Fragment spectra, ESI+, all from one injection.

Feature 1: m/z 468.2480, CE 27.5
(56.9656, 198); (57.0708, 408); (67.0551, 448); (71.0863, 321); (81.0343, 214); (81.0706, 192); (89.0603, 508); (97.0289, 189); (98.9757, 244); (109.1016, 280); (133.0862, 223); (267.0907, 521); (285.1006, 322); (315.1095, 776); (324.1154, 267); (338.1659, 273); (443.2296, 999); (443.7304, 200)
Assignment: Low-mass fragments fit 133.0862 C6H13O3+, 109.1016 C8H13+, 97.0289 C5H5O2+, 89.0603 C4H9O2+, 81.0706 C6H9+. No formula scored well. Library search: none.

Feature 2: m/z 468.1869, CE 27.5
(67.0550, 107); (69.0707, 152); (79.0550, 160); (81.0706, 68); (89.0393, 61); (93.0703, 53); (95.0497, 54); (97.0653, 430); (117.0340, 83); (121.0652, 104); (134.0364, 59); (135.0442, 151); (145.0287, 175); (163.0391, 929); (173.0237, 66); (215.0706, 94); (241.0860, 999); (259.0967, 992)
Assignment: C22H30NO10+; most likely C22H26O10 as [M+NH4]+. No structure assigned.
Annotated peaks: 67.0550 C5H7+; 69.0707 C5H9+; 79.0550 C6H7+; 81.0706 C6H9+; 89.0393 C7H5+; 93.0703 C7H9+; 95.0497 C6H7O+; 97.0653 C6H9O+; 117.0340 C8H5O+; 121.0652 C8H9O+; 135.0442 C8H7O2+; 145.0287 C9H5O2+; 163.0391 C9H7O3+; 215.0706 C13H11O3+; 241.0860 C15H13O3+; 259.0967 C15H15O4+

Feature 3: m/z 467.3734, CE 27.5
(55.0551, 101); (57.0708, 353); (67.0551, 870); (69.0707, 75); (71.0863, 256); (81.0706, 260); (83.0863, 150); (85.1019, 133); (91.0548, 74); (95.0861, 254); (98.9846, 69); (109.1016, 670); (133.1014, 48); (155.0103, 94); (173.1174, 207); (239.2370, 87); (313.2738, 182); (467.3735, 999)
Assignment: Best ion formula, uncertain: C28H51O5+.
Annotated peaks: 55.0551 C4H7+; 57.0708 C4H9+; 67.0551 C5H7+; 69.0707 C5H9+; 71.0863 C5H11+; 81.0706 C6H9+; 83.0863 C6H11+; 85.1019 C6H13+; 91.0548 C7H7+; 95.0861 C7H11+; 109.1016 C8H13+; 133.1014 C10H13+; 173.1174 C9H17O3+; 239.2370 C16H31O+; 313.2738 C19H37O3+ loss of C9H14O2; 467.3735 C28H51O5+ (precursor)

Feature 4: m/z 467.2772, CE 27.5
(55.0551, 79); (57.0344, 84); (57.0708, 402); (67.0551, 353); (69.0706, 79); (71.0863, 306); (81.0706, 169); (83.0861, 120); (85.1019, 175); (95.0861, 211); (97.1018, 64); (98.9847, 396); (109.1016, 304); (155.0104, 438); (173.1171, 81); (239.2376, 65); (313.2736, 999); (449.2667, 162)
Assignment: Best ion formula, uncertain: C22H44O8P+.
Annotated peaks: 55.0551 C4H7+; 57.0344 C3H5O+; 57.0708 C4H9+; 67.0551 C5H7+; 69.0706 C5H9+; 71.0863 C5H11+; 81.0706 C6H9+; 83.0861 C6H11+; 85.1019 C6H13+; 95.0861 C7H11+; 97.1018 C7H13+; 98.9847 H4O4P+; 109.1016 C8H13+; 155.0104 C3H8O5P+; 173.1171 C9H17O3+; 239.2376 C16H31O+; 313.2736 C19H37O3+ loss of C3H7O5P; 449.2667 C22H42O7P+ loss of H2O

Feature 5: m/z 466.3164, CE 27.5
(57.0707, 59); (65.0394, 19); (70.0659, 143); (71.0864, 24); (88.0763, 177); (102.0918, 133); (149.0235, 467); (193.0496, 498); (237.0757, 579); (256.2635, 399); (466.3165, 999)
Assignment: Ranked ion formulas (unconfirmed): C26H44NO6+ (79% of fragment height). If C26H44NO6+: fragments: 256.2635 C16H34NO+, 237.0757 C12H13O5+, 193.0496 C10H9O4+, 149.0235 C8H5O3+, 102.0918 C5H12NO+, 88.0763 C4H10NO+, 71.0864 C5H11+, 70.0659 C4H8N+, 57.0707 C4H9+. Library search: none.

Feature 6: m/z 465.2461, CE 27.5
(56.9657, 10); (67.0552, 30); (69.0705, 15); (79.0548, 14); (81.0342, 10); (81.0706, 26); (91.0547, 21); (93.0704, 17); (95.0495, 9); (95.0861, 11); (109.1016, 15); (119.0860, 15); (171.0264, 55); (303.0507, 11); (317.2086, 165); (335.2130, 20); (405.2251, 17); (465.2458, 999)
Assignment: Best ion formula, uncertain: C23H38NaO8+.
Annotated peaks: 67.0552 C5H7+; 69.0705 C5H9+; 79.0548 C6H7+; 81.0342 C5H5O+; 81.0706 C6H9+; 91.0547 C7H7+; 93.0704 C7H9+; 95.0495 C6H7O+; 95.0861 C7H11+; 109.1016 C8H13+; 119.0860 C9H11+; 171.0264 C5H8NaO5+; 317.2086 C18H30NaO3+ loss of C5H8O5; 405.2251 C21H34NaO6+ loss of C2H4O2; 465.2458 C23H38NaO8+ (precursor)

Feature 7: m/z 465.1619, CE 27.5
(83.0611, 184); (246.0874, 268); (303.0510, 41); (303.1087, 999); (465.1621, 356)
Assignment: Neutral losses: C6H10O5 to 303.1087. Ranked ion formulas (unconfirmed): C20H25N4O9+ (96% of fragment height). The first would be C20H24N4O9 as [M+H]+. If C20H25N4O9+: assigned ions: 303.0510 C15H11O7+, 246.0874 C12H12N3O3+, 83.0611 C4H7N2+. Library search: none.

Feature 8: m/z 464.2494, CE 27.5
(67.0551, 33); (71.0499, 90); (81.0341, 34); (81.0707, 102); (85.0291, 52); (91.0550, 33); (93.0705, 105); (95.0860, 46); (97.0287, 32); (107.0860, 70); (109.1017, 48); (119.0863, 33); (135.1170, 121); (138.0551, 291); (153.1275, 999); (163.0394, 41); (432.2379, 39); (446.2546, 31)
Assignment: Best ion formula, uncertain: C21H38NO10+.
Annotated peaks: 71.0499 C4H7O+; 81.0707 C6H9+; 85.0291 C4H5O2+; 93.0705 C7H9+; 95.0860 C7H11+; 107.0860 C8H11+; 109.1017 C8H13+; 135.1170 C10H15+; 153.1275 C10H17O+; 163.0394 C9H7O3+

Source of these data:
Species named by the depositors: Coffea arabica
Instrument: Q Exactive
Project: Reference metabolome of Coffea arabica, several tissues, redundant spectra removed
